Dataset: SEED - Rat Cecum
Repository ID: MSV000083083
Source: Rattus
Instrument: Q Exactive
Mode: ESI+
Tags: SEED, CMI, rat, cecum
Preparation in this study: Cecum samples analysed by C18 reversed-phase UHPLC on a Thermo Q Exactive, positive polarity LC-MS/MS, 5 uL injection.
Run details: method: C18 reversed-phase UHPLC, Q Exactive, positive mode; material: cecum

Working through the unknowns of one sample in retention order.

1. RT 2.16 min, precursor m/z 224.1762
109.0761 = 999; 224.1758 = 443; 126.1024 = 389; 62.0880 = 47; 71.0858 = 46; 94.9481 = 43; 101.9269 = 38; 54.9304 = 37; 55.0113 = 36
Ion C12H22N3O+, likely [M+H]+ of C12H21N3O; structure open.
Ranked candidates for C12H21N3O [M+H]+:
  2,3-dimethyl-N-[2-(3-methylimidazol-4-yl)ethyl]butanamide, CC(C)C(C)C(=O)NCCc1cncn1C: 8%
  CCCCCC(=O)NC(C)Cc1cnc[nH]1 (in silico): 4%
  N-[3-(1H-imidazol-2-yl)propyl]-3-methylpentanamide, CCC(C)CC(=O)NCCCc1ncc[nH]1: 4%
  something else: 84%
Peak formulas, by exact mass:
  224.1758: C12H22N3O+ (precursor)
  126.1024: C6H12N3+ loss of C6H10O
  109.0761: C6H9N2+
  71.0858: C5H11+

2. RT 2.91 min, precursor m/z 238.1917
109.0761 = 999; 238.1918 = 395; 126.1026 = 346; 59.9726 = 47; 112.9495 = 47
Ion C13H24N3O+, likely [M+H]+ of C13H23N3O; structure open.
Ranked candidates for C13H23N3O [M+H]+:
  N-[3-(1H-imidazol-2-yl)propyl]heptanamide, CCCCCCC(=O)NCCCc1ncc[nH]1: 22%
  N-[3-(1H-imidazol-5-yl)propyl]heptanamide, CCCCCCC(=O)NCCCc1cnc[nH]1: 3%
  something else: 75%
Peak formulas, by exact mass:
  238.1918: C13H24N3O+ (precursor)
  126.1026: C6H12N3+
  109.0761: C6H9N2+

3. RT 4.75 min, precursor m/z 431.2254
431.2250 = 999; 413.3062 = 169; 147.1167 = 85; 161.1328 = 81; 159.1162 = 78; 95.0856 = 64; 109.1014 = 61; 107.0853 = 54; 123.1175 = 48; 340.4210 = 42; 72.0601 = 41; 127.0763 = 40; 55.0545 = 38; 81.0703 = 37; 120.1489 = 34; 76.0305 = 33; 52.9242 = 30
Low-mass fragments fit 161.1328 C12H17+, 147.1167 C11H15+, 123.1175 C9H15+, 109.1014 C8H13+, 107.0853 C8H11+, 95.0856 C7H11+, 81.0703 C6H9+, 55.0545 C4H7+. No confident formula. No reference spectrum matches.

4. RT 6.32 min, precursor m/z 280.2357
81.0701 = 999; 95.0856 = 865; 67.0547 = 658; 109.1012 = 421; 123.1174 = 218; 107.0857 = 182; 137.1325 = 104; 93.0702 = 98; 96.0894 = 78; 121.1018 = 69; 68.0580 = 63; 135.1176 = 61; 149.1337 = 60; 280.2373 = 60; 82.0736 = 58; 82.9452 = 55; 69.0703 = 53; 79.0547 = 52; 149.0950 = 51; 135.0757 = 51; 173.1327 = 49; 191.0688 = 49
Tentative composition C18H31O2+. What was isolated is the M+1 isotope of that ion.

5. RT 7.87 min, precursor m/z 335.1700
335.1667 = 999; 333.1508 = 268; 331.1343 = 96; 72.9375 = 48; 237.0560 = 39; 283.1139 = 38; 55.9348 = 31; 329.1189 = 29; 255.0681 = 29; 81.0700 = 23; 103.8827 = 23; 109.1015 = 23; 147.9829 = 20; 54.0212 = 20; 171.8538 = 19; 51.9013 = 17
Low-mass fragments fit 109.1015 C8H13+, 81.0700 C6H9+. No confident formula. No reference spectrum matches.

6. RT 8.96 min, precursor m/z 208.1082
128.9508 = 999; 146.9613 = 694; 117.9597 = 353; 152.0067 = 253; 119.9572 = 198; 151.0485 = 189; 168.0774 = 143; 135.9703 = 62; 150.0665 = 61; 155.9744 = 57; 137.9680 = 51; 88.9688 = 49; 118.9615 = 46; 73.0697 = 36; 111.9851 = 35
Tentative composition C10H14N3O2+. This ion alone may not settle the call. Some main peaks are unassigned, so the spectrum may be mixed.
